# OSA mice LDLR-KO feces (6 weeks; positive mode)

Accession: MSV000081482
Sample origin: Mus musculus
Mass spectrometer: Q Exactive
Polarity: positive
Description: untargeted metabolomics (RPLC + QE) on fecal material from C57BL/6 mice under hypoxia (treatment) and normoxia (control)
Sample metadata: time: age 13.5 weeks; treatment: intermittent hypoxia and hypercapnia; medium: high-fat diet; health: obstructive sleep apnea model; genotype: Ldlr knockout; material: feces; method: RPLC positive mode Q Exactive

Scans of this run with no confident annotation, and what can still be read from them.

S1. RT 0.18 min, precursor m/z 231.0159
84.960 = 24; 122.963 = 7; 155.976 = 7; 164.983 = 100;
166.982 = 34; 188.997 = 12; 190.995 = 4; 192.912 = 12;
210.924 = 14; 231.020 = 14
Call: Likely inorganic or metal-containing ion. Confidence 0.80.

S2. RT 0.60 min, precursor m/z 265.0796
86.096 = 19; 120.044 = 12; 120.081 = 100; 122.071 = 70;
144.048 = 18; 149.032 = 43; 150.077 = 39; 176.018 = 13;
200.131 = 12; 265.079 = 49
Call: [M+Na]+ of C10H14N2O5, probably Thymidine, Cc1cn(C2CC(O)C(CO)O2)c(=O)[nH]c1=O. Confidence 0.71.
Peak assignments: 86.096 C5H12N+; 120.044 C7H6NO+; 120.081 C8H10N+; 149.032 C5H6N2NaO2+; 176.018 C6H5N2NaO3+•; 265.079 precursor
Ranked candidates for C10H14N2O5 [M+Na]+: Thymidine, Cc1cn(C2CC(O)C(CO)O2)c(=O)[nH]c1=O, p=71%; Cc1cn(C2OCC(O)C2CO)c(=O)nc1O, p=7%; something else, p=22%

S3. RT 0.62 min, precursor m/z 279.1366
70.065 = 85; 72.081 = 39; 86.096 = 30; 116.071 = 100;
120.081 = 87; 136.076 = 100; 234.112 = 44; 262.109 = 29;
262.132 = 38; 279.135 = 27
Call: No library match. Ranked ion formulas (unconfirmed): C11H23N2O4S+ (score 0.35, explains 65%). Losses from the precursor: NH3 to 262.109. Fragments with one fitting formula: 120.081 C8H10N+, 116.071 C5H10NO2+, 86.096 C5H12N+, 72.081 C4H10N+, 70.065 C4H8N+. Possible markers: 120.081 (phenylalanine immonium), 86.096 (leucine or isoleucine immonium), 70.065 (proline immonium).

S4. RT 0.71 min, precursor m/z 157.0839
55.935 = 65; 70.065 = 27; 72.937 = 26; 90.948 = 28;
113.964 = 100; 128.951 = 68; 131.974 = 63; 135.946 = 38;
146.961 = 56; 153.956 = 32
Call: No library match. No confident formula.

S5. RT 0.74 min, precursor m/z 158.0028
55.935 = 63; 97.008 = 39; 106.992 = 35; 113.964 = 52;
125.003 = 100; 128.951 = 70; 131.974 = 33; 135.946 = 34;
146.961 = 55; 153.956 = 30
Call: Likely inorganic or metal-containing ion. This scan alone may not settle the call. Confidence 0.78.

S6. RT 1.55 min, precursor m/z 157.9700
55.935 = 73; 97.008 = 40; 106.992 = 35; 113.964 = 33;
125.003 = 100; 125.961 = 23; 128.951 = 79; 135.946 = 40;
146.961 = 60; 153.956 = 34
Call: Likely inorganic or metal-containing ion. Confidence 0.80.

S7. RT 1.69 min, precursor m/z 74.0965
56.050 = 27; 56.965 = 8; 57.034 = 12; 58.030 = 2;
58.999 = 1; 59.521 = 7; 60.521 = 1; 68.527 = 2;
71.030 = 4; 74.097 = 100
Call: Ion formula probably C4H12N+.

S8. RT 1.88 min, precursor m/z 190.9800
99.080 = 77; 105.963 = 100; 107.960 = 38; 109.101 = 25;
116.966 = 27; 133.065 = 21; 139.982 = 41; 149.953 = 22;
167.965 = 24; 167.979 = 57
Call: Likely inorganic or metal-containing ion. Confidence 0.80.

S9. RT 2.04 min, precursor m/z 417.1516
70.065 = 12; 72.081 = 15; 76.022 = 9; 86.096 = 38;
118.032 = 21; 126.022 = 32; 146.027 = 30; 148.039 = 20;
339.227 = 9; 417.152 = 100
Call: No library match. Ranked ion formulas (unconfirmed): C18H29N2O5S2+ (score 0.27, explains 85%). Fragments with one fitting formula: 86.096 C5H12N+, 72.081 C4H10N+, 70.065 C4H8N+. Possible markers: 86.096 (leucine or isoleucine immonium), 70.065 (proline immonium).

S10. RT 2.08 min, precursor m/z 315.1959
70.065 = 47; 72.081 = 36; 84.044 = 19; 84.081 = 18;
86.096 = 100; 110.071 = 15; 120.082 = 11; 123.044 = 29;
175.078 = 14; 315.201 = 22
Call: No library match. No confident formula. Fragments with one fitting formula: 110.071 C5H8N3+, 86.096 C5H12N+, 84.081 C5H10N+, 84.044 C4H6NO+, 72.081 C4H10N+, 70.065 C4H8N+. Possible markers: 110.071 (histidine immonium), 86.096 (leucine or isoleucine immonium), 84.081 (lysine or pipecolate immonium).

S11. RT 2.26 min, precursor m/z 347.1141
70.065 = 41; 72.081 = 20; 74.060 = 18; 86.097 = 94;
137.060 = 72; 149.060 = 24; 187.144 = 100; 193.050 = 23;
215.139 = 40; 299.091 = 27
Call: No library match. No confident formula. Fragments with one fitting formula: 86.097 C5H12N+, 74.060 C3H8NO+, 72.081 C4H10N+, 70.065 C4H8N+. Possible markers: 86.097 (leucine or isoleucine immonium), 70.065 (proline immonium).

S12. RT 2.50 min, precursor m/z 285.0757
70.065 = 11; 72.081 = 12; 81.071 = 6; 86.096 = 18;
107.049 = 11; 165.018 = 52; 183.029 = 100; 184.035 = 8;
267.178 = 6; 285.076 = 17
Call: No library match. No confident formula. Fragments with one fitting formula: 86.096 C5H12N+, 81.071 C6H9+, 72.081 C4H10N+, 70.065 C4H8N+. Possible markers: 86.096 (leucine or isoleucine immonium).

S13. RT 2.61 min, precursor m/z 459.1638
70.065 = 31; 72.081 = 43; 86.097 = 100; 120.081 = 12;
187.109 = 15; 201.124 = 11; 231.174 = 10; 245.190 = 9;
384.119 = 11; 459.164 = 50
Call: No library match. No confident formula. Fragments with one fitting formula: 120.081 C8H10N+, 86.097 C5H12N+, 72.081 C4H10N+, 70.065 C4H8N+. Possible markers: 86.097 (leucine or isoleucine immonium), 70.065 (proline immonium).

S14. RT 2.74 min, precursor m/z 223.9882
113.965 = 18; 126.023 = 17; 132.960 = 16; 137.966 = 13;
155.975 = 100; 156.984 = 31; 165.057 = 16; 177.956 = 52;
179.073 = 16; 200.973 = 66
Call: Likely inorganic or metal-containing ion. Confidence 0.80.

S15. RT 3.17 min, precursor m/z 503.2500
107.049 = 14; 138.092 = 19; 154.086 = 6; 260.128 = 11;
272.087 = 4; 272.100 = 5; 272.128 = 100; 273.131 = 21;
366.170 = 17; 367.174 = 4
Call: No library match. Ranked ion formulas (unconfirmed): C25H35N4O7+ (score 0.08, explains 95%). Fragments with one fitting formula: 138.092 C8H12NO+.

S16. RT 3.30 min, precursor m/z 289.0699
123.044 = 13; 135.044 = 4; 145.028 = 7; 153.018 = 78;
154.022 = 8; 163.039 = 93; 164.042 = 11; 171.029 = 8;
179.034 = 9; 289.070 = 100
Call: [M+H]+ of C15H12O6; probably Eriodictyol, O=C1CC(c2ccc(O)c(O)c2)Oc2cc(O)cc(O)c21 or a near isomer. Likely class: Linear 1,3-diarylpropanoids. Confidence 0.89.
Peak assignments: 123.044 C7H7O2+; 135.044 C8H7O2+; 145.028 C9H5O2+; 153.018 C7H5O4+; 163.039 C9H7O3+; 171.029 C7H7O5+; 179.034 C9H7O4+; 289.070 precursor
Ranked candidates for C15H12O6 [M+H]+: Eriodictyol, O=C1CC(c2ccc(O)c(O)c2)Oc2cc(O)cc(O)c21, p=47%; 2',3,4,4',6'-pentahydroxychalcone, O=C(C=Cc1ccc(O)c(O)c1)c1c(O)cc(O)cc1O, p=22%; something else, p=31%

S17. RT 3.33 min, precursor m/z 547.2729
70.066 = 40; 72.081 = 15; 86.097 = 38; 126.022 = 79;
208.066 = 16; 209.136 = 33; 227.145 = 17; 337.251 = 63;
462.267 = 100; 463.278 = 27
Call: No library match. No confident formula. Fragments with one fitting formula: 86.097 C5H12N+, 72.081 C4H10N+, 70.066 C4H8N+. Possible markers: 86.097 (leucine or isoleucine immonium), 70.066 (proline immonium).

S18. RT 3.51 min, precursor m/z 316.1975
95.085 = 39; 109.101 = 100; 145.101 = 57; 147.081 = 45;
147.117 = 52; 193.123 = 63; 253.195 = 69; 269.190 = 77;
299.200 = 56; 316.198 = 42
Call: Ion formula probably C20H27O3+. The selected precursor is its M+1 isotope peak. Confidence 0.59.

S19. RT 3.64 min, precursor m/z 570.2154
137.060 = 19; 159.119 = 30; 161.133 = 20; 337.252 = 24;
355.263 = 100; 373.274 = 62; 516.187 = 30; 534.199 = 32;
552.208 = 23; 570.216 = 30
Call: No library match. Ranked ion formulas (unconfirmed): C27H35ClF2N3O6+ (score 0.11, explains 92%). Fragments with one fitting formula: 161.133 C12H17+.

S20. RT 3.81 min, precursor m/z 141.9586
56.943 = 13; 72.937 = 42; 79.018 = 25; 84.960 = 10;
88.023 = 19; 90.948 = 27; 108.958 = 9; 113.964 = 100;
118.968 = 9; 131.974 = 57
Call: Likely inorganic or metal-containing ion. Confidence 0.80.

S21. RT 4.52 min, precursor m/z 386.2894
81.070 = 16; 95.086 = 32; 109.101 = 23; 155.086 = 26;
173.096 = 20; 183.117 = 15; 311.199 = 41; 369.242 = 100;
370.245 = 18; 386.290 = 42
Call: Ion formula probably C21H40NO5+. This scan alone may not settle the call.

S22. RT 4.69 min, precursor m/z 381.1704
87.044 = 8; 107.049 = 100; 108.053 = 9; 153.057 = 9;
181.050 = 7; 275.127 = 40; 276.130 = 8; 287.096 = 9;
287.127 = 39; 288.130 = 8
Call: Ion formula probably C23H25O5+. Confidence 0.67.
Peak assignments: 87.044 C4H7O2+; 107.049 C7H7O+; 181.050 C9H9O4+; 275.127 C16H19O4+; 287.127 C17H19O4+

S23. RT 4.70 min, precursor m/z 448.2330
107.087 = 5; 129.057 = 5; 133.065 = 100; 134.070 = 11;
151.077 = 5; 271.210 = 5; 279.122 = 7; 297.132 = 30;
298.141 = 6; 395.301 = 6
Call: C24H34NO7+; most likely C24H30O7 as [M+NH4]+. No structure assigned. Likely class: Benzene and substituted derivatives. Confidence 0.88.
Peak assignments: 133.065 C9H9O+; 279.122 C15H19O5+; 297.132 C15H21O6+

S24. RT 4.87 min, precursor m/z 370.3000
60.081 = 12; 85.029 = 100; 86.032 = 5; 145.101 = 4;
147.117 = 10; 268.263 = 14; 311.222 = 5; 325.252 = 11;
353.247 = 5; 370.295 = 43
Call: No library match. No confident formula. Fragments with one fitting formula: 147.117 C11H15+, 85.029 C4H5O2+, 60.081 C3H10N+. Possible markers: 85.029 (the acylcarnitine marker).

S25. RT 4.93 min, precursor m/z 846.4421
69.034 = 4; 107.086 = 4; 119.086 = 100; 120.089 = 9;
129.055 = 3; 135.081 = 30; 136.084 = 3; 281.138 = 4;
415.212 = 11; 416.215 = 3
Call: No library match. No confident formula. Fragments with one fitting formula: 135.081 C9H11O+, 119.086 C9H11+.

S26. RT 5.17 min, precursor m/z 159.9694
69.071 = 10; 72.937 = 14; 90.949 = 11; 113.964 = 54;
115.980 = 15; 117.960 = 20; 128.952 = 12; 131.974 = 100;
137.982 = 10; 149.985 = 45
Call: Likely inorganic or metal-containing ion. Confidence 0.80.

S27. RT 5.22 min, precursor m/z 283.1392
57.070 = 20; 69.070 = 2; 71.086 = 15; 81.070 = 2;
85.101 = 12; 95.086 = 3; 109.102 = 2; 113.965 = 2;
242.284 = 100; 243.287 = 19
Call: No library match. No confident formula. Fragments with one fitting formula: 85.101 C6H13+, 71.086 C5H11+, 57.070 C4H9+.

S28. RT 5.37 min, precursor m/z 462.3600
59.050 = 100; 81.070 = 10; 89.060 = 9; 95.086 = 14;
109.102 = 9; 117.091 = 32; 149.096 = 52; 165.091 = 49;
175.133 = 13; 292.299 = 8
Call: Ion formula probably C28H48NO4+. This scan alone may not settle the call. Confidence 0.74.
Peak assignments: 59.050 C3H7O+; 81.070 C6H9+; 95.086 C7H11+; 109.102 C8H13+; 117.091 C6H13O2+; 149.096 C10H13O+; 165.091 C10H13O2+; 175.133 C9H19O3+; 292.299 C20H38N+

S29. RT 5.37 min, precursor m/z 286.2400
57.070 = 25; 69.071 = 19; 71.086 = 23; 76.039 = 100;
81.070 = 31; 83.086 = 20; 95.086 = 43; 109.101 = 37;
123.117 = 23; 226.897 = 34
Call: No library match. No confident formula. Fragments with one fitting formula: 83.086 C6H11+, 81.070 C6H9+, 76.039 C2H6NO2+, 71.086 C5H11+, 69.071 C5H9+, 57.070 C4H9+.

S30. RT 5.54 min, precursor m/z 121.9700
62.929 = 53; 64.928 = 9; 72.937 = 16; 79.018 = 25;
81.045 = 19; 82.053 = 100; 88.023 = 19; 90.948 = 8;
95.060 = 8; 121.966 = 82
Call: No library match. No confident formula.

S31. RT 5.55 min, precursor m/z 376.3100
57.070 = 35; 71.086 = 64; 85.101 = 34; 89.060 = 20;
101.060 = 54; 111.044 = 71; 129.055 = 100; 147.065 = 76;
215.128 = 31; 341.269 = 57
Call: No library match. No confident formula. Fragments with one fitting formula: 129.055 C6H9O3+, 111.044 C6H7O2+, 101.060 C5H9O2+, 89.060 C4H9O2+, 85.101 C6H13+, 71.086 C5H11+, 57.070 C4H9+. Possible markers: 89.060 (polyethylene glycol unit).

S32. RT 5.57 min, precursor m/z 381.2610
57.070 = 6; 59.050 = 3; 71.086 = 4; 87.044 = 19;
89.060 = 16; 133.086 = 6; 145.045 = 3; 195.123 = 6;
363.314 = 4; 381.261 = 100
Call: Ion formula probably C20H38NaO5+. Another ion of the same compound would help confirm this. Confidence 0.89.
Peak assignments: 57.070 C4H9+; 59.050 C3H7O+; 71.086 C5H11+; 87.044 C4H7O2+; 195.123 C8H19O5+; 381.261 precursor

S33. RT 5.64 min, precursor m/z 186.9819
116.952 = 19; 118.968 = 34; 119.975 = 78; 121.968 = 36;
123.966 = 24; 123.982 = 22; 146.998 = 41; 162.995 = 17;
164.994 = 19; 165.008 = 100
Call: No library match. No confident formula.

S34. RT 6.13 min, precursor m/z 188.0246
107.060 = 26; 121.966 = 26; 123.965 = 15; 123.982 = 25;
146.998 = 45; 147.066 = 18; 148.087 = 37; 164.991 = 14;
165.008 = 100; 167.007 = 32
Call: Reads as iron adduct ion (FeC5H12N2O2+). Confidence 0.65.
